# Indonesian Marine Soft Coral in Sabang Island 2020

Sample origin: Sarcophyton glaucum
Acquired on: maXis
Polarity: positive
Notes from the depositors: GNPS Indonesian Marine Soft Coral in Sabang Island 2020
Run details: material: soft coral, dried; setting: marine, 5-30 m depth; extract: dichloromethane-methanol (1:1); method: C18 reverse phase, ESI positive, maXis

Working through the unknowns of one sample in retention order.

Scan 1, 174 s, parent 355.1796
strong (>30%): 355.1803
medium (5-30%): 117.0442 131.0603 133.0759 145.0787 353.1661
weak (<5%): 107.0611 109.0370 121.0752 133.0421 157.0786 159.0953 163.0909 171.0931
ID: Low-mass fragments fit 131.0603 C8H7N2+, 117.0442 C7H5N2+. No formula scored well. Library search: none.

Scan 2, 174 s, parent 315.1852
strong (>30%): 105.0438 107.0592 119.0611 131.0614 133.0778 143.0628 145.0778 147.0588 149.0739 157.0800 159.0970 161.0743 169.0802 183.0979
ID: No formula scored well. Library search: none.

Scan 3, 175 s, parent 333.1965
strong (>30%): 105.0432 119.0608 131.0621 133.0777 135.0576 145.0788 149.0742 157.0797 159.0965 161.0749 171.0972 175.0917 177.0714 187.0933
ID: Low-mass fragments fit 119.0608 C7H7N2+. No formula scored well. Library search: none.

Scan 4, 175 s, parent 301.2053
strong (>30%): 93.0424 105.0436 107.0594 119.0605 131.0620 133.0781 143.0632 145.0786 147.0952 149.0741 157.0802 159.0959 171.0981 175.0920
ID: No formula scored well. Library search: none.

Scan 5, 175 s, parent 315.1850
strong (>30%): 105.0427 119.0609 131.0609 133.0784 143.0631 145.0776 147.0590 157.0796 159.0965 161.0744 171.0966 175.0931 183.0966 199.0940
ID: Low-mass fragments fit 131.0609 C8H7N2+, 119.0609 C7H7N2+. No formula scored well. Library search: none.

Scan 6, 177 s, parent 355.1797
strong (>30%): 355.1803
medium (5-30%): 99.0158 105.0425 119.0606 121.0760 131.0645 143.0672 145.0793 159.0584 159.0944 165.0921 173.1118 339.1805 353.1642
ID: Low-mass fragments fit 121.0760 C7H9N2+, 119.0606 C7H7N2+. No formula scored well. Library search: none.

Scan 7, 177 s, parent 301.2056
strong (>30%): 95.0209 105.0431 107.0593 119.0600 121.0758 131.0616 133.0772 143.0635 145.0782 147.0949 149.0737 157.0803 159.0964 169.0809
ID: No formula scored well. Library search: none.

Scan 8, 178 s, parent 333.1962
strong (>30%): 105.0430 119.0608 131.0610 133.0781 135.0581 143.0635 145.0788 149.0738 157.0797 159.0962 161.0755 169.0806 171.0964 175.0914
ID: Low-mass fragments fit 119.0608 C7H7N2+. No formula scored well. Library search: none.

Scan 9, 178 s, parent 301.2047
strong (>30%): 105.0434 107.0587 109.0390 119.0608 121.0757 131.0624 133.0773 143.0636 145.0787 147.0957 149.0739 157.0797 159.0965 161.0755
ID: Low-mass fragments fit 119.0608 C7H7N2+. No formula scored well. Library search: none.

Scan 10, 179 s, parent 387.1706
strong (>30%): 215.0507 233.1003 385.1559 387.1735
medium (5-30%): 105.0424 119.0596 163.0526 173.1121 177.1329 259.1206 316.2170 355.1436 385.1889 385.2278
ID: Likely metal adduct ion. Confidence 0.51.

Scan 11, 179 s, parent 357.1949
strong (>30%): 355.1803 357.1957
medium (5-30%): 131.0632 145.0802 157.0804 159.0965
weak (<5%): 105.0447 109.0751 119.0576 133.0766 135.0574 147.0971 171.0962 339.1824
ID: Low-mass fragments fit 105.0447 C6H5N2+. No formula scored well. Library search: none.

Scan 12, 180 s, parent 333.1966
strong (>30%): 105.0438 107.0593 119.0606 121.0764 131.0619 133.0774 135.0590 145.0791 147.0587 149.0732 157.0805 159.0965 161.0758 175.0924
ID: Low-mass fragments fit 121.0764 C7H9N2+, 119.0606 C7H7N2+. No formula scored well. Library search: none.

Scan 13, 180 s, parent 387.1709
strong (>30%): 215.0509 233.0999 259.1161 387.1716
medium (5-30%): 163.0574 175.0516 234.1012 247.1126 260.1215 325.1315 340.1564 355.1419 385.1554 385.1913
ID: Best ion formula, uncertain: C24H23N2O3+. This ion alone may not settle the call.

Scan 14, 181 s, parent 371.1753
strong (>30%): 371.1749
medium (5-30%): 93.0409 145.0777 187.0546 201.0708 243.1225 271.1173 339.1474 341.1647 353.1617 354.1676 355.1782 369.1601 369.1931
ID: Losses from the precursor: CH2O to 341.1647, CH4O to 339.1474. No formula scored well. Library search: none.

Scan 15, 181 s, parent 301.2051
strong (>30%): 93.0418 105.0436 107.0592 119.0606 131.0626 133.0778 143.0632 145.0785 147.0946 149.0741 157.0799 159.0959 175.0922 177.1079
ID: No formula scored well. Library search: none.

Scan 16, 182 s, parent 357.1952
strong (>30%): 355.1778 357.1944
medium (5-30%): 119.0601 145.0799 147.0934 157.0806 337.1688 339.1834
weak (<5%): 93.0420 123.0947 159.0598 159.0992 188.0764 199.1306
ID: Losses from the precursor: H2O to 339.1834. Low-mass fragments fit 119.0601 C7H7N2+. Candidate ion formulas, none certain: C17H30N2O4P+ 0.23. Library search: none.

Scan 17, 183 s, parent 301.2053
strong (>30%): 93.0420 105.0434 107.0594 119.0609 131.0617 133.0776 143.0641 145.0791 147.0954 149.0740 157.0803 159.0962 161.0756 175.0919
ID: No formula scored well. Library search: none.

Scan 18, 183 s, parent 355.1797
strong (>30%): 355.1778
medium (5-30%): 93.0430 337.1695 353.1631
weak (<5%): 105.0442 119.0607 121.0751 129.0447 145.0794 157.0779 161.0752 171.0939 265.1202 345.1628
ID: Losses from the precursor: H2O to 337.1695. Low-mass fragments fit 129.0447 C8H5N2+, 119.0607 C7H7N2+, 105.0442 C6H5N2+. No formula scored well. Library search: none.

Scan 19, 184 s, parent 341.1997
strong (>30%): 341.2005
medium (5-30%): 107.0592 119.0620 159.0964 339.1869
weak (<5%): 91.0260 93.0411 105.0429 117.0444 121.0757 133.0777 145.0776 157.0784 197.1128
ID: Low-mass fragments fit 121.0757 C7H9N2+, 117.0444 C7H5N2+. No formula scored well. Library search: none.

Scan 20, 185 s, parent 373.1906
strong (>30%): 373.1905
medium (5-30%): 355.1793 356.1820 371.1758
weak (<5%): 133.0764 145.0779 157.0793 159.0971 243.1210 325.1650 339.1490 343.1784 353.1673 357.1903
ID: Losses from the precursor: H2O to 355.1793. Candidate ion formulas, none certain: C24H25N2O2+ 0.43; C16H29N4O4S+ 0.13. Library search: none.

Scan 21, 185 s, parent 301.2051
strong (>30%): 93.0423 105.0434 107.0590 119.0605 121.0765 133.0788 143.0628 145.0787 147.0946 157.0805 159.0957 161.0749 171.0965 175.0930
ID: No formula scored well. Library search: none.

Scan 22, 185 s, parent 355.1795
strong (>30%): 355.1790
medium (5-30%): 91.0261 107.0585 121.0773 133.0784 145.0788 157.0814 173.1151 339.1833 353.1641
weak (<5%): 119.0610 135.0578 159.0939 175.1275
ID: No formula scored well. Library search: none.

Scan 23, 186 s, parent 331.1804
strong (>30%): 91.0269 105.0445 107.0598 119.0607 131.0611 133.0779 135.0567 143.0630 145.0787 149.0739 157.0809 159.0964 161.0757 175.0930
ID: Low-mass fragments fit 119.0607 C7H7N2+, 107.0598 C6H7N2+, 105.0445 C6H5N2+. No formula scored well. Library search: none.

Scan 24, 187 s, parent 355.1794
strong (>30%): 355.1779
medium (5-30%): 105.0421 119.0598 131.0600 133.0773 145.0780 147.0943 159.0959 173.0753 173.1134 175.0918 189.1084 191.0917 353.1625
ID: Low-mass fragments fit 131.0600 C8H7N2+, 119.0598 C7H7N2+. No formula scored well. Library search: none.

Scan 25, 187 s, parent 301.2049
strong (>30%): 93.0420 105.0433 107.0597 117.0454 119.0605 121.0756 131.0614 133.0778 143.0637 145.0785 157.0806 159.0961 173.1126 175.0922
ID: No formula scored well. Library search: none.

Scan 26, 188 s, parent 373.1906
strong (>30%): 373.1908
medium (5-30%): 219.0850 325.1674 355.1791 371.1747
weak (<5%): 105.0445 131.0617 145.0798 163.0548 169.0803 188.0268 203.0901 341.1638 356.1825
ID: Losses from the precursor: H2O to 355.1791, CH4O to 341.1638. Low-mass fragments fit 163.0548 C13H7+, 105.0445 C6H5N2+. No formula scored well. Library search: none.

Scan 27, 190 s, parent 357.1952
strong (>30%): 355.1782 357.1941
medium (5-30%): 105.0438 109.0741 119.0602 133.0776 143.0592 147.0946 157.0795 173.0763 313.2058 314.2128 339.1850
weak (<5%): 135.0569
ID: Losses from the precursor: H2O to 339.1850, CO2 to 313.2058. Low-mass fragments fit 119.0602 C7H7N2+. No formula scored well. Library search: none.

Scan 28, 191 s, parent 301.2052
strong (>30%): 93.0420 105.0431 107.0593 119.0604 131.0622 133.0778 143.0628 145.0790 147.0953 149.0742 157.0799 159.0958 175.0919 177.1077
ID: No formula scored well. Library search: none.

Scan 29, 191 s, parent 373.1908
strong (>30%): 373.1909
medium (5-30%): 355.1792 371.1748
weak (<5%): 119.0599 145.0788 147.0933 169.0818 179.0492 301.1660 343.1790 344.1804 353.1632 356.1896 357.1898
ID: Losses from the precursor: H2O to 355.1792, CH2O to 343.1790. Candidate ion formulas, none certain: C16H29N4O4S+ 0.68. If right, neutral C16H28N4O4S, [M+H]+. Assuming C16H29N4O4S+: main product ions: 355.1792 C16H27N4O3S+, 343.1790 C15H27N4O3S+, 301.1660 C16H21N4O2+, 119.0599 C7H7N2+. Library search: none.
